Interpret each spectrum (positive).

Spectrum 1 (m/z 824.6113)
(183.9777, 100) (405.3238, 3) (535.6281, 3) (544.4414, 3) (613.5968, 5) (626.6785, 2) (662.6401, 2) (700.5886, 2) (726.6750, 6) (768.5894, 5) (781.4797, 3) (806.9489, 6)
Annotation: The ion is C47H87NO8P+. A better scan would help confirm this. RT 3407 s.

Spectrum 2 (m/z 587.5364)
(91.0542, 24)[C7H7+] (93.0698, 51)[C7H9+] (95.0490, 9)[C6H7O+] (95.0854, 100)[C7H11+] (97.0647, 22)[C6H9O+] (97.1010, 30)[C7H13+] (105.0698, 22)[C8H9+] (107.0854, 41)[C8H11+] (109.1010, 55)[C8H13+] (111.1167, 11)[C8H15+] (119.0853, 29)[C9H11+] (121.1008, 59)[C9H13+] (123.0804, 9)[C8H11O+] (123.1165, 23)[C9H15+] (133.1008, 32)[C10H13+] (135.1163, 41)[C10H15+] (137.0962, 10)[C9H13O+] (147.1166, 16)[C11H15+] (149.1323, 21)[C11H17+] (161.1318, 10)[C12H17+] (305.2830, 17)[C21H37O+] (587.5372, 25)[C39H71O3+ precursor]
Annotation: Ion formula probably C39H71O3+. Estimated probability 0.71. RT 3459 s.

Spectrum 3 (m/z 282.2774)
(95.0855, 7)[C7H11+] (97.1011, 11)[C7H13+] (100.0756, 4)[C5H10NO+] (109.1011, 6)[C8H13+] (111.0803, 3)[C7H11O+] (111.1168, 7)[C8H15+] (114.0912, 7)[C6H12NO+] (121.1011, 6)[C9H13+] (123.1167, 4)[C9H15+] (125.0959, 3)[C8H13O+] (128.1068, 6)[C7H14NO+] (135.1166, 8)[C10H15+] (139.1115, 3)[C9H15O+] (142.1224, 5)[C8H16NO+] (149.1323, 8)[C11H17+] (156.1381, 3)[C9H18NO+] (163.1479, 5) (170.1537, 3)[C10H20NO+] (177.1636, 4) (247.2416, 24)[C18H31+ (H2O + NH3 lost)] (265.2522, 21)[C18H33O+ (NH3 lost)] (282.2787, 100)[C18H36NO+ precursor]
Annotation: Tentatively the lipid FA 18:1 amide (C18H35NO, [M+H]+). Estimated probability 0.51. RT 3435 s.

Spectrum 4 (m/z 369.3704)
(95.0854, 27)[C7H11+] (97.0647, 14)[C6H9O+] (97.1011, 35)[C7H13+] (103.0752, 61)[C5H11O2+] (107.0853, 15)[C8H11+] (109.1010, 20)[C8H13+] (111.0803, 14)[C7H11O+] (117.0908, 27)[C6H13O2+] (121.1010, 23)[C9H13+] (125.0958, 23)[C8H13O+] (135.1166, 30)[C10H15+] (139.1115, 22)[C9H15O+] (149.1323, 23)[C11H17+] (153.1270, 20)[C10H17O+] (163.1479, 16)[C12H19+] (167.1425, 14)[C11H19O+] (173.1532, 14)[C10H21O2+] (187.1688, 14)[C11H23O2+] (215.2000, 14)[C13H27O2+] (229.2157, 14)[C14H29O2+] (257.2469, 16)[C16H33O2+] (369.3722, 100)[C24H49O2+ precursor]
Annotation: Ion formula probably C24H49O2+. Likely class: Fatty Acyls. Estimated probability 0.89. RT 3461 s.

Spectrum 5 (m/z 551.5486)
(267.2791, 13)[C17H35N2+] (268.2629, 43)[C17H34NO+] (281.2947, 29)[C18H37N2+] (282.2787, 100)[C18H36NO+] (285.2897, 22)[C17H37N2O+] (295.3105, 31)[C19H39N2+] (296.2943, 99)[C19H38NO+] (299.3050, 48)[C18H39N2O+] (309.3259, 13)[C20H41N2+] (310.3099, 43)[C20H40NO+] (313.3208, 49)[C19H41N2O+] (327.3364, 20)[C20H43N2O+] (551.5529, 8)[C35H71N2O2+ precursor]
Annotation: [M+H]+ of C35H70N2O2; a weak lead is N-[2-(hexadecanoylamino)ethyl]heptadecanamide, CCCCCCCCCCCCCCCCC(=O)NCCNC(=O)CCCCCCCCCCCCCCC or something close to it. Likely class: Fatty Acyls. Estimated probability 0.57. RT 3479 s.
Structure candidates for C35H70N2O2 [M+H]+, most likely first: N-[2-(hexadecanoylamino)ethyl]heptadecanamide, CCCCCCCCCCCCCCCCC(=O)NCCNC(=O)CCCCCCCCCCCCCCC: 57% | N-[3-(hexadecanoylamino)propyl]hexadecanamide, CCCCCCCCCCCCCCCC(=O)NCCCNC(=O)CCCCCCCCCCCCCCC: 8% | other: 35%

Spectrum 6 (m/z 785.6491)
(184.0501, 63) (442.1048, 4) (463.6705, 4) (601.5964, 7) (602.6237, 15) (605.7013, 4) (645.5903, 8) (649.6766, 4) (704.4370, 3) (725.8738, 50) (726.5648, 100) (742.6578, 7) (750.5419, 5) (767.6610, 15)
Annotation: Ion formula probably C45H90N2O6P+. RT 3477 s.

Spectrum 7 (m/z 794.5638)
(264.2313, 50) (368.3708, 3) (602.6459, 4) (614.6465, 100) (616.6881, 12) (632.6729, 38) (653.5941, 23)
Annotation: Ion formula probably C45H81NO8P+. A better scan would help confirm this. Some main peaks are unassigned, so the spectrum may be mixed. RT 3452 s.

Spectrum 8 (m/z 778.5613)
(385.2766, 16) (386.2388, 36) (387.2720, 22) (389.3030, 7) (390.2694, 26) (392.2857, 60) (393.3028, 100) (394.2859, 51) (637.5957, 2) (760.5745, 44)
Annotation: Tentatively the lipid PE 40:5 (C45H80NO8P, [M+H-H2O]+). The selected precursor is its M+2 isotope peak. Estimated probability 0.53. RT 3422 s.

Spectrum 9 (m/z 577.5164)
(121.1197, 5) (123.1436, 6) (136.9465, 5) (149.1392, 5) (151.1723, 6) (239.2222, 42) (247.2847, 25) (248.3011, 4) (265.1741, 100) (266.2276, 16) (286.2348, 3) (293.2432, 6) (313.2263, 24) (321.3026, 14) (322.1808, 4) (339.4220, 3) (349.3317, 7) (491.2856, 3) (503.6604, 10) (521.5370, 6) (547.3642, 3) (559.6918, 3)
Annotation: The ion is C37H69O4+. A better scan would help confirm this. RT 3408 s.

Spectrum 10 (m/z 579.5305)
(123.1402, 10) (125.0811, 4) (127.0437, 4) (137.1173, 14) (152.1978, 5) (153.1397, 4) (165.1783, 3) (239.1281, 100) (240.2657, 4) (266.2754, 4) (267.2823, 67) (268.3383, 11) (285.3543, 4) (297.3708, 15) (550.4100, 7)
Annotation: The ion is C37H71O4+. A better scan would help confirm this. RT 3474 s.

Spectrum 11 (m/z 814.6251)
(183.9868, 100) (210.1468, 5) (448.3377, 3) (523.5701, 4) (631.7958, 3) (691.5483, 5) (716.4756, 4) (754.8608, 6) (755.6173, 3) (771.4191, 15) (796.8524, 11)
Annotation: Ion formula probably C46H89NO8P+. A better scan would help confirm this. RT 3443 s.

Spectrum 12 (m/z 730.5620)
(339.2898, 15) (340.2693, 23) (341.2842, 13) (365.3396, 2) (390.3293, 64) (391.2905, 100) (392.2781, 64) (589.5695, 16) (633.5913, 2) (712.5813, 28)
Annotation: Ion formula probably C41H79NO7P+. The selected precursor is its M+2 isotope peak. Estimated probability 0.56. RT 3458 s.

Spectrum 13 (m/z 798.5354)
(91.0541, 9)[C7H7+] (93.0698, 13)[C7H9+] (95.0854, 17)[C7H11+] (97.0647, 13)[C6H9O+] (107.0853, 10)[C8H11+] (109.1010, 9)[C8H13+] (119.0854, 7)[C9H11+] (120.9659, 100) (121.1009, 12)[C9H13+] (131.0853, 7)[C10H11+] (135.1165, 9)[C10H15+] (145.9974, 16)[C2H6NNaO3P+] (164.0079, 65)[C2H8NNaO4P+] (176.9920, 16)[C3H7NaO5P+] (184.0729, 69) (185.0766, 15) (307.2988, 35)[C21H39O+] (445.2677, 9)[C21H43NaO6P+] (487.2206, 30)[C25H37NaO6P+] (657.5205, 35)[C43H70NaO3+] (675.5315, 12) (755.4968, 9)[C43H73NaO7P+ (C2H5N lost)]
Annotation: The ion is C45H78NNaO7P+. Likely class: Glycerophospholipids. Estimated probability 0.94. RT 3434 s.

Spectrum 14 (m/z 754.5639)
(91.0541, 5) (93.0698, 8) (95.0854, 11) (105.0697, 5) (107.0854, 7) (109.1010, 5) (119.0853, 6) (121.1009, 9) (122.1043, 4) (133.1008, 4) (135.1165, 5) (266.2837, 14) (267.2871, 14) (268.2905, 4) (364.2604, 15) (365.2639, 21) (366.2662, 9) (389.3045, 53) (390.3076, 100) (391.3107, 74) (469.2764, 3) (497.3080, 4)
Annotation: Fragments with one fitting formula: 135.1165 C10H15+, 121.1009 C9H13+, 119.0853 C9H11+, 109.1010 C8H13+, 107.0854 C8H11+, 105.0697 C8H9+, 95.0854 C7H11+, 93.0698 C7H9+. Formula: undetermined. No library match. RT 3408 s.

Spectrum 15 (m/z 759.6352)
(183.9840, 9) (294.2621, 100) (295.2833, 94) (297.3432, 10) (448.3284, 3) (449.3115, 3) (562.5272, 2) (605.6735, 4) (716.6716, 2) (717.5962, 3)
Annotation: The ion is C43H88N2O6P+. A better scan would help confirm this. Some main peaks are unassigned, so the spectrum may be mixed. RT 3423 s.

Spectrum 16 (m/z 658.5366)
(293.1548, 6) (311.2092, 12)[C17H29NO4+•] (313.2394, 100)[C21H31NO+•] (385.2646, 11) (623.5146, 6) (641.5034, 41)
Annotation: Ion formula probably C41H72NO5+. A better scan would help confirm this. Estimated probability 0.71. RT 3473 s.

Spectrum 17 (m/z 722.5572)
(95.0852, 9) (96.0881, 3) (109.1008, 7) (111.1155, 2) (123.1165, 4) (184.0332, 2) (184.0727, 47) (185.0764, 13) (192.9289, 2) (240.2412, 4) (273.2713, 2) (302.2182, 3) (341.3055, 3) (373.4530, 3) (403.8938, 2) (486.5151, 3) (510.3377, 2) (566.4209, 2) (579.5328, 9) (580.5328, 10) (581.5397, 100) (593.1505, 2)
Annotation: Precursor loses C2H8NO4P to 581.5397. Fragments with one fitting formula: 109.1008 C8H13+, 95.0852 C7H11+. Formula: undetermined. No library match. RT 3474 s.

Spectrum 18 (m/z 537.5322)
(254.2475, 3) (281.2950, 29)[C18H37N2+] (282.2788, 100)[C18H36NO+] (299.3051, 49)[C18H39N2O+] (310.3101, 3) (537.5346, 2)[C34H69N2O2+ precursor]
Annotation: [M+H]+ of C34H68N2O2; a weak lead is N-[2-(hexadecanoylamino)ethyl]hexadecanamide, CCCCCCCCCCCCCCCC(=O)NCCNC(=O)CCCCCCCCCCCCCCC or something close to it. Likely class: Fatty Acyls. Estimated probability 0.57. RT 3422 s.
Structure candidates for C34H68N2O2 [M+H]+, most likely first: N-[2-(hexadecanoylamino)ethyl]hexadecanamide, CCCCCCCCCCCCCCCC(=O)NCCNC(=O)CCCCCCCCCCCCCCC: 57% | CCCCCCCCCCCCCCCCCC(=O)NCCNC(=O)CCCCCCCCCCCCC (in silico): 4% | other: 39%

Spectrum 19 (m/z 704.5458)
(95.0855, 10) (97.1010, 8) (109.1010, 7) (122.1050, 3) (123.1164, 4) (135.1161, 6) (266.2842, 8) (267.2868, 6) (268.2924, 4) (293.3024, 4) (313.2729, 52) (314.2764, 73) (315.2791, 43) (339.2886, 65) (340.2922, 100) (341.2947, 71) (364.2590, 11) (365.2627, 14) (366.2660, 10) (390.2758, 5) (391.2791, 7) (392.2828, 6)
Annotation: Fragments with one fitting formula: 135.1161 C10H15+, 109.1010 C8H13+, 97.1010 C7H13+, 95.0855 C7H11+. Formula: undetermined. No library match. RT 3436 s.

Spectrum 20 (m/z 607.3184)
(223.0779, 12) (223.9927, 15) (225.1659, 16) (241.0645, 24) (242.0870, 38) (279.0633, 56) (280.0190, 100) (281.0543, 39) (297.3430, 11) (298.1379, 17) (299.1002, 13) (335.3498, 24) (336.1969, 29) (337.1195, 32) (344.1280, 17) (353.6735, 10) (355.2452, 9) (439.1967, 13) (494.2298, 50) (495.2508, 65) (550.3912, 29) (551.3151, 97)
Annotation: Ion formula probably C33H51O6P2+. The selected precursor is its M+2 isotope peak. RT 3430 s.

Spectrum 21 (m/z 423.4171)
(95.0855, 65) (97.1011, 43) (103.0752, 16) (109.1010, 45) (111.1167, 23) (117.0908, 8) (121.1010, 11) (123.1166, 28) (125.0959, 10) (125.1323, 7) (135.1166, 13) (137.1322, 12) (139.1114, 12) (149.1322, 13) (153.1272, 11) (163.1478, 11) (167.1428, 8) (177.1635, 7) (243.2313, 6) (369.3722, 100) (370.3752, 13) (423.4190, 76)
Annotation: Ranked ion formulas (unconfirmed): C28H55O2+ (score 0.79, explains 96%). Under C28H55O2+: fragments: 369.3722 C24H49O2+, 243.2313 C15H31O2+, 177.1635 C13H21+, 167.1428 C11H19O+, 163.1478 C12H19+, 153.1272 C10H17O+, 149.1322 C11H17+, 139.1114 C9H15O+, 137.1322 C10H17+, 135.1166 C10H15+, 125.1323 C9H17+, 125.0959 C8H13O+, 123.1166 C9H15+, 121.1010 C9H13+, 117.0908 C6H13O2+, 111.1167 C8H15+, 109.1010 C8H13+, 103.0752 C5H11O2+, 97.1011 C7H13+, 95.0855 C7H11+. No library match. RT 3460 s.

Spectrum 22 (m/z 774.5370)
(95.0855, 3) (120.9660, 23) (121.1010, 3) (135.1166, 2) (145.9975, 9)[C2H6NNaO3P+] (164.0081, 54)[C2H8NNaO4P+] (176.9922, 2) (184.0730, 8) (203.1790, 2) (307.2993, 12)[C21H39O+] (414.2743, 7) (445.2682, 4) (463.2217, 22)[C23H37NaO6P+] (481.2322, 3) (611.5388, 10) (633.5208, 56) (651.5315, 6) (731.4981, 100)[C41H73NaO7P+ (C2H5N lost)] (774.5396, 21)[C43H78NNaO7P+ precursor]
Annotation: Ion formula probably C43H78NNaO7P+. A better scan would help confirm this. Estimated probability 0.71. RT 3469 s.

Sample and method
Species: Mus musculus
Instrument: LTQ Orbitrap Velos
Time: 1 days
Strain: C57BL/6J
Treatment: mock (PBS)
Extract: MPLEx chloroform/methanol, lipid phase
Material: brain cortex
Method: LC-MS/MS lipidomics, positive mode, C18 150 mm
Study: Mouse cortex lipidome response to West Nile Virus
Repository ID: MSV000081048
